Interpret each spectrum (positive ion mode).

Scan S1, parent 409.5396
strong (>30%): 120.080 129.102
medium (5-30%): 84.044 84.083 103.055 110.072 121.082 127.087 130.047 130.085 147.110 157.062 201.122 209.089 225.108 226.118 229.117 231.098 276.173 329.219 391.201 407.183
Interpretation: Low-mass fragments fit 127.087 C6H11N2O+, 120.080 C8H10N+, 103.055 C8H7+, 84.044 C4H6NO+. Commonly read as 120.080 (phenylalanine immonium), though other structures fit. RT = 206 s

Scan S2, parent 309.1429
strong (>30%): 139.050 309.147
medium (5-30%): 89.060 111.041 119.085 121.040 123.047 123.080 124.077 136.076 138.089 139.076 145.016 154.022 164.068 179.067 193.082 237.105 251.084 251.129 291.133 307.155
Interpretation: Neutral losses: H2O to 291.133. Low-mass fragments fit 139.076 C8H11O2+, 139.050 C6H7N2O2+, 136.076 C8H10NO+, 89.060 C4H9O2+. Commonly read as 136.076 (tyrosine immonium), though other structures fit. RT = 234 s

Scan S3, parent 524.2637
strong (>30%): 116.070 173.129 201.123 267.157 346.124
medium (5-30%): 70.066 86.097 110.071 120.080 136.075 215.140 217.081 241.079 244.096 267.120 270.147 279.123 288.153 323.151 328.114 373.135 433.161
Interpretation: Low-mass fragments fit 116.070 C5H10NO2+, 110.071 C5H8N3+. RT = 227 s

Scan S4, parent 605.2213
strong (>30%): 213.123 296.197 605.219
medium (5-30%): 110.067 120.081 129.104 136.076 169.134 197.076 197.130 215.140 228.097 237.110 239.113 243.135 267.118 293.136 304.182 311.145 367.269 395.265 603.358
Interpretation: Low-mass fragments fit 169.134 C9H17N2O+, 136.076 C8H10NO+, 120.081 C8H10N+. Commonly read as 136.076 (tyrosine immonium), 120.081 (phenylalanine immonium), though other structures fit. RT = 219 s

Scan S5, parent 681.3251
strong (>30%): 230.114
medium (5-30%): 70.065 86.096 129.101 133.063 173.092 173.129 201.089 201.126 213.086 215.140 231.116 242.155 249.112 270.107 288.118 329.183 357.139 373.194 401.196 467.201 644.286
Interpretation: Low-mass fragments fit 173.092 C7H13N2O3+, 86.096 C5H12N+, 70.065 C4H8N+. RT = 218 s

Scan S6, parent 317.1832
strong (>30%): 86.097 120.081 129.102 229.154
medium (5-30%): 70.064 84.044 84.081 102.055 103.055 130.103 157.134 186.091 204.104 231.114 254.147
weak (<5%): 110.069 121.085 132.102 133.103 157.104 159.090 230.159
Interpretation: Ion formula probably C16H26N2NaO3+. This ion alone may not settle the call. RT = 211 s.
Annotated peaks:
  229.154: C11H21N2O3+ loss of C5H5Na
  157.134: C8H17N2O+
  132.102: C6H14NO2+
  129.102: C6H13N2O+
  120.081: C8H10N+
  103.055: C8H7+
  102.055: C4H8NO2+
  86.097: C5H12N+
  84.081: C5H10N+
  84.044: C4H6NO+
  70.064: C4H8N+

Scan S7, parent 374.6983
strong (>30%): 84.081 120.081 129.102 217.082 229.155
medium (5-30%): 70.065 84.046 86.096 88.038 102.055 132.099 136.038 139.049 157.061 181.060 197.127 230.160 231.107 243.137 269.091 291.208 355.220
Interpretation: Low-mass fragments fit 157.061 C6H9N2O3+, 120.081 C8H10N+, 102.055 C4H8NO2+, 88.038 C3H6NO2+, 86.096 C5H12N+, 84.081 C5H10N+, 70.065 C4H8N+. Commonly read as 120.081 (phenylalanine immonium), 86.096 (leucine or isoleucine immonium), 84.081 (lysine or pipecolate immonium), though other structures fit. RT = 220 s

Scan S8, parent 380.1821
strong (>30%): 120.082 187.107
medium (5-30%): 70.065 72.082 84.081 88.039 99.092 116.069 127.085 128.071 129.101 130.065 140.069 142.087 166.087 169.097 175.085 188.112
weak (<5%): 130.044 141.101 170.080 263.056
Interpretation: Low-mass fragments fit 169.097 C8H13N2O2+, 142.087 C7H12NO2+, 130.065 C9H8N+, 128.071 C6H10NO2+, 88.039 C3H6NO2+, 84.081 C5H10N+, 70.065 C4H8N+. RT = 201 s

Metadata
Organism: Homo sapiens
Instrument: maXis
Preparation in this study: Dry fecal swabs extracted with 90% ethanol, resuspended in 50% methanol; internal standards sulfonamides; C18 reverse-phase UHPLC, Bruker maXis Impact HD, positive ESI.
Sample: extract: 90% ethanol, resuspended in 50% methanol; method: C18 RP-UHPLC, positive ESI, Bruker maXis Impact HD; material: feces (swab extract)
Dataset: feeding study
